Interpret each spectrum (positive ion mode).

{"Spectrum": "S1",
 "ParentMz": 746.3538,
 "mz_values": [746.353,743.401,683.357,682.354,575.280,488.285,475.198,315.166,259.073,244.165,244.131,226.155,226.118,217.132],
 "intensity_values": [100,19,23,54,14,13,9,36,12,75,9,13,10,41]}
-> Assigned ions: 244.165 C11H22N3O3+, 226.155 C11H20N3O2+, 226.118 C10H16N3O3+, 217.132 C13H17N2O+. Likely formula C35H51N7O9S ([M+H]+, ion C35H52N7O9S+). Confidence 0.90. RT = 196 s.
Possible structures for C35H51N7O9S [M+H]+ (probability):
CS(=O)CCC(NC(=O)C1CCC(=O)N1)C(=O)N1CCCC1C(=O)NC(Cc1ccccc1)C(=O)N1CCCC1C(=O)NC(CCCCN)C(=O)O (in silico): 0.12
other: 0.88

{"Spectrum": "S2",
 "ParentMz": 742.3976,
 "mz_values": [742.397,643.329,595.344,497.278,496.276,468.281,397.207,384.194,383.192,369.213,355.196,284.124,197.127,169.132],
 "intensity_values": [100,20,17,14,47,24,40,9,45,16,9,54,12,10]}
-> Assigned ions: 643.329 C28H47N6O11+, 197.127 C10H17N2O2+, 169.132 C9H17N2O+. Tentatively CCC(C)C(NC(=O)C(CCC(=O)O)NC(=O)CNC(=O)C1CCCN1C(=O)C(N)C(C)C)C(=O)NC(C(=O)NC(CCC(=O)O)C(=O)O)C(C)C or a related isomer (C33H55N7O12, [M+H]+). Confidence 0.62. RT = 197 s.
Possible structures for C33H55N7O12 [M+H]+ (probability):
CCC(C)C(NC(=O)C(CCC(=O)O)NC(=O)CNC(=O)C1CCCN1C(=O)C(N)C(C)C)C(=O)NC(C(=O)NC(CCC(=O)O)C(=O)O)C(C)C: 0.62
CC(C)CC(NC(=O)C(CCC(=O)O)NC(=O)CNC(=O)C1CCCN1C(=O)C(N)C(C)C)C(=O)NC(C(=O)NC(CCC(=O)O)C(=O)O)C(C)C (in silico): 0.03
other: 0.35

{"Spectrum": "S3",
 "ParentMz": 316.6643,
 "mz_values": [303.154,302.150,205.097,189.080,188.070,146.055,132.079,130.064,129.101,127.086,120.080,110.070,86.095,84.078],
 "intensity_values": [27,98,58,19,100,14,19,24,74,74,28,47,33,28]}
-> Small ions: 86.095 C5H12N+. Possible markers: 86.095 (leucine or isoleucine immonium). RT = 197 s

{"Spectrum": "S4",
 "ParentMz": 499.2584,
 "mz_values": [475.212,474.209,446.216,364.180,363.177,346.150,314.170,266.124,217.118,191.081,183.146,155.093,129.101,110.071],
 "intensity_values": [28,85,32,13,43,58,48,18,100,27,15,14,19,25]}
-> No annotation. RT = 199 s

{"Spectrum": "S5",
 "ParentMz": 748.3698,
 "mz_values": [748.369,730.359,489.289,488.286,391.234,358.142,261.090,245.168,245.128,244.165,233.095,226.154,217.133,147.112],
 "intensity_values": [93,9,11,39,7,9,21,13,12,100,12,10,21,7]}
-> Fragment formulas: 245.128 C14H17N2O2+, 244.165 C11H22N3O3+, 217.133 C13H17N2O+. Likely CSCCC(NC(=O)C(N)CCC(=O)O)C(=O)N1CCCC1C(=O)NC(Cc1ccccc1)C(=O)N1CCCC1C(=O)NC(CCCCN)C(=O)O or a close isomer (C35H53N7O9S, [M+H]+). Confidence 0.77. RT = 201 s.
Possible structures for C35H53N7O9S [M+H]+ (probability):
CSCCC(NC(=O)C(N)CCC(=O)O)C(=O)N1CCCC1C(=O)NC(Cc1ccccc1)C(=O)N1CCCC1C(=O)NC(CCCCN)C(=O)O: 0.77
other: 0.23

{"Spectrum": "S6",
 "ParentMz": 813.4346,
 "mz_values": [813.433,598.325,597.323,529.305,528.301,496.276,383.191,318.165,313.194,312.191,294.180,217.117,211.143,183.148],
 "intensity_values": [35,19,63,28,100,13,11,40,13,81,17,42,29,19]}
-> Main product ions: 294.180 C15H24N3O3+, 211.143 C11H19N2O2+, 183.148 C10H19N2O+. Likely formula C36H60N8O13 ([M+H]+, ion C36H61N8O13+). Confidence 0.81. RT = 203 s

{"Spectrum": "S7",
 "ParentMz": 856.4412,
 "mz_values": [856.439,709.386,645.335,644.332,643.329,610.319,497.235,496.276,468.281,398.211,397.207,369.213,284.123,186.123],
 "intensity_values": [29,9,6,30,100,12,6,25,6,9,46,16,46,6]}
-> Likely formula C37H61N9O14 ([M+H]+, ion C37H62N9O14+). Confidence 0.85. RT = 207 s.
Possible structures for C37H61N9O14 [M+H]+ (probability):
CCC(C)C(NC(=O)C(CCC(=O)O)NC(=O)CNC(=O)C1CCCN1C(=O)C(NC(=O)C(N)CC(N)=O)C(C)C)C(=O)NC(C(=O)NC(CCC(=O)O)C(=O)O)C(C)C (in silico): 0.07
CC(C)CC(NC(=O)C(CCC(=O)O)NC(=O)CNC(=O)C1CCCN1C(=O)C(NC(=O)C(N)CC(N)=O)C(C)C)C(=O)NC(C(=O)NC(CCC(=O)O)C(=O)O)C(C)C (in silico): 0.04
other: 0.89

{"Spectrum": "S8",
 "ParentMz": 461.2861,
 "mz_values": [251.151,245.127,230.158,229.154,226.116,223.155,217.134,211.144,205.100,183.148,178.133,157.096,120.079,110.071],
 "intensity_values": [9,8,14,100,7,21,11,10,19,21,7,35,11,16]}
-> Tentative composition C27H41O6+. This spectrum alone may not be enough to confirm it. Some main peaks are unassigned, so the spectrum may be mixed. RT = 211 s

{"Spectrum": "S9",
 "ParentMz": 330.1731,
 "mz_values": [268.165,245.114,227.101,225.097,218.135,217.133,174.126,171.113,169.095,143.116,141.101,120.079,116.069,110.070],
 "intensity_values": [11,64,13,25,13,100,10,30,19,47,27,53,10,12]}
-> Small ions: 116.069 C5H10NO2+. RT = 219 s

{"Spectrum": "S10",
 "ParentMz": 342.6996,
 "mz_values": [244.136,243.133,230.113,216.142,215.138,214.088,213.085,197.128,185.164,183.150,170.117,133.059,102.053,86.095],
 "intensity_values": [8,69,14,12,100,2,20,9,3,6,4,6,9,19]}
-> Small ions: 102.053 C4H8NO2+, 86.095 C5H12N+. Possible markers: 86.095 (leucine or isoleucine immonium). RT = 219 s

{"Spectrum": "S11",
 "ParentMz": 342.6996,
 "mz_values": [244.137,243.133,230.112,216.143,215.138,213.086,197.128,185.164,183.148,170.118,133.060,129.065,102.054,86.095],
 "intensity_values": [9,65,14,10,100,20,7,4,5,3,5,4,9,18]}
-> Small ions: 102.054 C4H8NO2+, 86.095 C5H12N+. Possible markers: 86.095 (leucine or isoleucine immonium). RT = 220 s

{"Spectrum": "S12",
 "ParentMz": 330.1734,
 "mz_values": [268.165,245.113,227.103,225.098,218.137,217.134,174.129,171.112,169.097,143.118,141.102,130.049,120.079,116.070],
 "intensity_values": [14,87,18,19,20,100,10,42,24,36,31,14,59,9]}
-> Small ions: 130.049 C5H8NO3+, 116.070 C5H10NO2+. RT = 221 s

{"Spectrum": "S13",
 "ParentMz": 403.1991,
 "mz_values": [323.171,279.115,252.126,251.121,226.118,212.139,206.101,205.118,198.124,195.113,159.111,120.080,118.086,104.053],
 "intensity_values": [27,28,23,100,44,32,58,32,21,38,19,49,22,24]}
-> Small ions: 120.080 C8H10N+, 118.086 C5H12NO2+. Possible markers: 120.080 (phenylalanine immonium). RT = 221 s

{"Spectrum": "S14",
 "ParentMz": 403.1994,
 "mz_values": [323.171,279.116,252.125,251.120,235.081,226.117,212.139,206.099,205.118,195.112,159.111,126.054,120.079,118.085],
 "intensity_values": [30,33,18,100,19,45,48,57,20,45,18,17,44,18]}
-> Small ions: 118.085 C5H12NO2+. RT = 224 s

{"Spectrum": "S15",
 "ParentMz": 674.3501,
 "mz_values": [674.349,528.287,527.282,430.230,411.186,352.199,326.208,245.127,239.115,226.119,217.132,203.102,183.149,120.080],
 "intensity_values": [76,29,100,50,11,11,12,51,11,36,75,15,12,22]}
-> Main product ions: 411.186 C18H27N4O7+, 352.199 C21H26N3O2+, 245.127 C14H17N2O2+, 217.132 C13H17N2O+, 183.149 C10H19N2O+, 120.080 C8H10N+. Likely CC(C)C(NC(=O)C(CO)NC(=O)C(CCC(N)=O)NC(=O)C1CCCN1C(=O)C1CCCN1C(=O)C(N)Cc1ccccc1)C(=O)O or a close isomer (C32H47N7O9, [M+H]+). Confidence 0.72. RT = 226 s.
Possible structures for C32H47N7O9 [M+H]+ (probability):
CC(C)C(NC(=O)C(CO)NC(=O)C(CCC(N)=O)NC(=O)C1CCCN1C(=O)C1CCCN1C(=O)C(N)Cc1ccccc1)C(=O)O: 0.72
other: 0.28

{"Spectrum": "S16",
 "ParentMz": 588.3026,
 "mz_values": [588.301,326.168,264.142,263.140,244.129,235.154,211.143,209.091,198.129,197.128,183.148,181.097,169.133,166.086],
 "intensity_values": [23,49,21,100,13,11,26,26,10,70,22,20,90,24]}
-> Main product ions: 209.091 C10H13N2O3+, 197.128 C10H17N2O2+, 169.133 C9H17N2O+. Likely CC(C)C(NC(=O)C1CCCN1)C(=O)NC(CCC(=O)O)C(=O)N1CCCC1C(=O)NC(Cc1ccccc1)C(=O)O or a close isomer (C29H41N5O8, [M+H]+). Likely class: Polypeptides. Confidence 0.77. RT = 227 s.
Possible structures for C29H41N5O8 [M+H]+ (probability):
CC(C)C(NC(=O)C1CCCN1)C(=O)NC(CCC(=O)O)C(=O)N1CCCC1C(=O)NC(Cc1ccccc1)C(=O)O: 0.77
other: 0.23

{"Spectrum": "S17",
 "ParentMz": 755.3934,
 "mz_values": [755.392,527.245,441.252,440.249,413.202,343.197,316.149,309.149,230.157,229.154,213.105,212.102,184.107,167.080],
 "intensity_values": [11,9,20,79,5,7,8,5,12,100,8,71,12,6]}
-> Fragments: 229.154 C11H21N2O3+, 212.102 C9H14N3O3+, 184.107 C8H14N3O2+, 167.080 C8H11N2O2+. Likely formula C33H54N8O12 ([M+H]+, ion C33H55N8O12+). Confidence 0.86. RT = 230 s

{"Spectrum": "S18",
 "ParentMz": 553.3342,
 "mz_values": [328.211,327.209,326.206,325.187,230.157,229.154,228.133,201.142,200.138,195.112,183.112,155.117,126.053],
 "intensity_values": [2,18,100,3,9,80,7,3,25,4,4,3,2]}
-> Tentatively CCC(C)C(NC(=O)C(N)CC(N)=O)C(=O)N1CCCC1C(=O)N1CCCC1C(=O)NC(CC(C)C)C(=O)O or a related isomer (C26H44N6O7, [M+H]+). Confidence 0.52. RT = 230 s.
Possible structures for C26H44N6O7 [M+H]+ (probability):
CCC(C)C(NC(=O)C(N)CC(N)=O)C(=O)N1CCCC1C(=O)N1CCCC1C(=O)NC(CC(C)C)C(=O)O: 0.30
CCC(C)C(NC(=O)C1CCCN1C(=O)C1CCCN1C(=O)C(NC(=O)C(N)CC(N)=O)C(C)CC)C(=O)O (in silico): 0.10
other: 0.60

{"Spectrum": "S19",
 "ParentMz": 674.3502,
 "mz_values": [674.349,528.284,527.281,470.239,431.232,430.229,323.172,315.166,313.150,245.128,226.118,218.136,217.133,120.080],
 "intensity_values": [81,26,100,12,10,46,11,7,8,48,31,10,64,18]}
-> Peaks explained: 245.128 C14H17N2O2+, 217.133 C13H17N2O+. Likely CC(C)C(NC(=O)C(CO)NC(=O)C(CCC(N)=O)NC(=O)C1CCCN1C(=O)C1CCCN1C(=O)C(N)Cc1ccccc1)C(=O)O or a close isomer (C32H47N7O9, [M+H]+). Confidence 0.74. RT = 232 s.
Possible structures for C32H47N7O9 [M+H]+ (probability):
CC(C)C(NC(=O)C(CO)NC(=O)C(CCC(N)=O)NC(=O)C1CCCN1C(=O)C1CCCN1C(=O)C(N)Cc1ccccc1)C(=O)O: 0.74
other: 0.26

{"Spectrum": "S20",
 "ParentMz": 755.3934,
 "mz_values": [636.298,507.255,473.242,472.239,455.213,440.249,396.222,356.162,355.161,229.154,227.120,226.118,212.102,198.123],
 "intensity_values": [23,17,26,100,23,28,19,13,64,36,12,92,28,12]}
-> Assigned ions: 229.154 C11H21N2O3+, 226.118 C10H16N3O3+, 212.102 C9H14N3O3+, 198.123 C9H16N3O2+. Likely formula C33H54N8O12 ([M+H]+, ion C33H55N8O12+). Confidence 0.79. RT = 233 s

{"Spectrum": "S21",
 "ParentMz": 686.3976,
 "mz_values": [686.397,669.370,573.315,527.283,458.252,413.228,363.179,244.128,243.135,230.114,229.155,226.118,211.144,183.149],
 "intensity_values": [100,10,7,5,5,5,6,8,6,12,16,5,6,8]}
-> Likely formula C33H51N9O7 ([M+H]+, ion C33H52N9O7+). Confidence 0.83. RT = 238 s.
Possible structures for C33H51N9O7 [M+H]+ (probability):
CCC(C)C(NC(=O)C1CCCN1C(=O)C(Cc1ccccc1)NC(=O)C1CCCN1C(=O)CNC(=O)C(N)CCCNC(=N)N)C(=O)O: 0.46
other: 0.54

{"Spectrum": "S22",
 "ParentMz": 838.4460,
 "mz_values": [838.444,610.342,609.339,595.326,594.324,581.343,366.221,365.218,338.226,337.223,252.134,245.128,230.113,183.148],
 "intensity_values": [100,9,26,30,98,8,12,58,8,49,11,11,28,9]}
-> Main product ions: 252.134 C12H18N3O3+, 245.128 C14H17N2O2+, 183.148 C10H19N2O+. Tentatively CCC(C)C(NC(=O)C1CCCN1C(=O)CNC(=O)C1CCCN1C(=O)C(Cc1ccccc1)NC(=O)C1CCCN1)C(=O)N1CCCC1C(=O)NC(CC(N)=O)C(=O)O or a related isomer (C41H59N9O10, [M+H]+). Likely class: Peptidomimetics. Confidence 0.52. RT = 243 s.
Possible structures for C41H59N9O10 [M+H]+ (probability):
CCC(C)C(NC(=O)C1CCCN1C(=O)CNC(=O)C1CCCN1C(=O)C(Cc1ccccc1)NC(=O)C1CCCN1)C(=O)N1CCCC1C(=O)NC(CC(N)=O)C(=O)O: 0.52
CC(C)CC(NC(=O)C1CCCN1C(=O)CNC(=O)C1CCCN1C(=O)C(Cc1ccccc1)NC(=O)C1CCCN1)C(=O)N1CCCC1C(=O)NC(CC(N)=O)C(=O)O (in silico): 0.05
other: 0.43

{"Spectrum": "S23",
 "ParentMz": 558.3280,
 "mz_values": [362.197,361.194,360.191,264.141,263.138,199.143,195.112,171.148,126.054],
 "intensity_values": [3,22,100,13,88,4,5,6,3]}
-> Fragments: 360.191 C19H26N3O4+, 263.138 C14H19N2O3+, 199.143 C10H19N2O2+, 195.112 C10H15N2O2+, 171.148 C9H19N2O+. Likely CC(C)C(N)C(=O)NC(C(=O)N1CCCC1C(=O)N1CCCC1C(=O)NC(Cc1ccccc1)C(=O)O)C(C)C or a close isomer (C29H43N5O6, [M+H]+). Likely class: Polypeptides. Confidence 0.79. RT = 244 s.
Possible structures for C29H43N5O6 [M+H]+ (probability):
CC(C)C(N)C(=O)NC(C(=O)N1CCCC1C(=O)N1CCCC1C(=O)NC(Cc1ccccc1)C(=O)O)C(C)C: 0.79
other: 0.21

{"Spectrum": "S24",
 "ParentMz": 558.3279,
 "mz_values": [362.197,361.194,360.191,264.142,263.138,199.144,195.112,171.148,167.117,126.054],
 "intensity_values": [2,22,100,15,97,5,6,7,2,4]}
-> Main product ions: 360.191 C19H26N3O4+, 263.138 C14H19N2O3+, 195.112 C10H15N2O2+, 171.148 C9H19N2O+. Likely CC(C)C(N)C(=O)NC(C(=O)N1CCCC1C(=O)N1CCCC1C(=O)NC(Cc1ccccc1)C(=O)O)C(C)C or a close isomer (C29H43N5O6, [M+H]+). Confidence 0.79. RT = 245 s.
Possible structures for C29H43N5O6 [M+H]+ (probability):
CC(C)C(N)C(=O)NC(C(=O)N1CCCC1C(=O)N1CCCC1C(=O)NC(Cc1ccccc1)C(=O)O)C(C)C: 0.79
other: 0.21

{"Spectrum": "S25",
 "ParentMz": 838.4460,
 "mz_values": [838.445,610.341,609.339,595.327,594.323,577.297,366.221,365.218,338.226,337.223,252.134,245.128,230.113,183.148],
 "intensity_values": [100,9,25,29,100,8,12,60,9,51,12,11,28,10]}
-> Peaks explained: 252.134 C12H18N3O3+, 245.128 C14H17N2O2+, 183.148 C10H19N2O+. Tentatively CCC(C)C(NC(=O)C1CCCN1C(=O)CNC(=O)C1CCCN1C(=O)C(Cc1ccccc1)NC(=O)C1CCCN1)C(=O)N1CCCC1C(=O)NC(CC(N)=O)C(=O)O or a related isomer (C41H59N9O10, [M+H]+). Confidence 0.52. RT = 245 s.
Possible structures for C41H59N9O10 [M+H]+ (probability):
CCC(C)C(NC(=O)C1CCCN1C(=O)CNC(=O)C1CCCN1C(=O)C(Cc1ccccc1)NC(=O)C1CCCN1)C(=O)N1CCCC1C(=O)NC(CC(N)=O)C(=O)O: 0.52
CC(C)CC(NC(=O)C1CCCN1C(=O)CNC(=O)C1CCCN1C(=O)C(Cc1ccccc1)NC(=O)C1CCCN1)C(=O)N1CCCC1C(=O)NC(CC(N)=O)C(=O)O (in silico): 0.05
other: 0.43

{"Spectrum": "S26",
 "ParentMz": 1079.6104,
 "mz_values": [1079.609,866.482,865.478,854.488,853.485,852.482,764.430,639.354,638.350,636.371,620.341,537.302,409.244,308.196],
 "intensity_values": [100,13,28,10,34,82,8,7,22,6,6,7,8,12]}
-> Tentatively CCC(C)C(NC(=O)C(N)CC(N)=O)C(=O)N1CCCC1C(=O)N1CCCC1C(=O)NC(CC(C)C)C(=O)NC(C(=O)NC(CCC(N)=O)C(=O)NC(C(=O)N1CCCC1C(=O)NC(C(=O)O)C(C)C)C(C)O)C(C)O or a related isomer (C49H82N12O15, [M+H]+). Confidence 0.51. RT = 247 s.
Possible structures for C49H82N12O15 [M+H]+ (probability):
CCC(C)C(NC(=O)C(N)CC(N)=O)C(=O)N1CCCC1C(=O)N1CCCC1C(=O)NC(CC(C)C)C(=O)NC(C(=O)NC(CCC(N)=O)C(=O)NC(C(=O)N1CCCC1C(=O)NC(C(=O)O)C(C)C)C(C)O)C(C)O: 0.34
CC(C)CC(NC(=O)C1CCCN1C(=O)C1CCCN1C(=O)C(CC(C)C)NC(=O)C(N)CC(N)=O)C(=O)NC(C(=O)NC(CCC(N)=O)C(=O)NC(C(=O)N1CCCC1C(=O)NC(C(=O)O)C(C)C)C(C)O)C(C)O (in silico): 0.03
other: 0.63

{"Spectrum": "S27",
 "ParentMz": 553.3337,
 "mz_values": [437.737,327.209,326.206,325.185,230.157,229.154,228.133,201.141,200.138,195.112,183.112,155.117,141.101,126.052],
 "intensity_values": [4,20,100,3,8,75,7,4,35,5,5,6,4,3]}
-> Fragment formulas: 326.206 C16H28N3O4+, 229.154 C11H21N2O3+, 200.138 C9H18N3O2+. Tentatively CCC(C)C(NC(=O)C(N)CC(N)=O)C(=O)N1CCCC1C(=O)N1CCCC1C(=O)NC(CC(C)C)C(=O)O or a related isomer (C26H44N6O7, [M+H]+). Confidence 0.53. RT = 249 s.
Possible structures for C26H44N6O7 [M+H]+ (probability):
CCC(C)C(NC(=O)C(N)CC(N)=O)C(=O)N1CCCC1C(=O)N1CCCC1C(=O)NC(CC(C)C)C(=O)O: 0.30
CCC(C)C(NC(=O)C1CCCN1C(=O)C1CCCN1C(=O)C(NC(=O)C(N)CC(N)=O)C(C)CC)C(=O)O (in silico): 0.10
other: 0.60

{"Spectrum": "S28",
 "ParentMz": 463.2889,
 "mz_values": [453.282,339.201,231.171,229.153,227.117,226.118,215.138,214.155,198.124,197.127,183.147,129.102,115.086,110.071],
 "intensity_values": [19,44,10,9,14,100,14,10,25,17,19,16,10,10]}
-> Small ions: 115.086 C5H11N2O+. RT = 249 s

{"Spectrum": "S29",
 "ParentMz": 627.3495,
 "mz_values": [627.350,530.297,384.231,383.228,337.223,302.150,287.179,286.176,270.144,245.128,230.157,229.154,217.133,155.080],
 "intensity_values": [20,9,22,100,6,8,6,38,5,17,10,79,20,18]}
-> Peaks explained: 530.297 C27H40N5O6+, 286.176 C13H24N3O4+, 245.128 C14H17N2O2+, 229.154 C11H21N2O3+, 217.133 C13H17N2O+, 155.080 C7H11N2O2+. Likely Isoleucine, L-prolyl-phenylalanyl-prolylglycyl-prolyl-, CCC(C)C(NC(=O)C1CCCN1C(=O)CNC(=O)C1CCCN1C(=O)C(Cc1ccccc1)NC(=O)C1CCCN1)C(=O)O or a close isomer (C32H46N6O7, [M+H]+). Likely class: Polypeptides. Confidence 0.71. RT = 251 s.
Possible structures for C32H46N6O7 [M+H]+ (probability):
Isoleucine, L-prolyl-phenylalanyl-prolylglycyl-prolyl-, CCC(C)C(NC(=O)C1CCCN1C(=O)CNC(=O)C1CCCN1C(=O)C(Cc1ccccc1)NC(=O)C1CCCN1)C(=O)O: 0.71
CC(C)CC(NC(=O)C1CCCN1C(=O)CNC(=O)C1CCCN1C(=O)C(Cc1ccccc1)NC(=O)C1CCCN1)C(=O)O (in silico): 0.03
other: 0.26

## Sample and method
Source: Staphylococcus aureus
Mass spectrometer: impact
Time: 3.0 h
Method: positive polarity, MS2
Strain: LAC
Medium: CA-MHB
Data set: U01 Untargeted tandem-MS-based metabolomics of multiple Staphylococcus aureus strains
